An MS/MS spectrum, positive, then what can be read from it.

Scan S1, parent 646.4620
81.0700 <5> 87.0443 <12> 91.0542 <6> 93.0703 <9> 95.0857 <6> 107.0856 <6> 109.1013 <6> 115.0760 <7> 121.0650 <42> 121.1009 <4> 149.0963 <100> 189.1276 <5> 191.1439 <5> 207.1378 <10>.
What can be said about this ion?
Fragments with one fitting formula: 149.0963 C10H13O+, 121.0650 C8H9O+, 115.0760 C6H11O2+, 109.1013 C8H13+, 107.0856 C8H11+, 95.0857 C7H11+, 93.0703 C7H9+, 91.0542 C7H7+, 87.0443 C4H7O2+, 81.0700 C6H9+. Tentative formulas, best first: C45H60NO2+, score 0.49. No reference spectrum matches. Observed at 6.9 min.

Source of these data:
Source given for the study: Homo sapiens
Mass spectrometer: Q Exactive
Extract: ethanol
Material: surface swab
Setting: house
Project: Homechem LCMS data
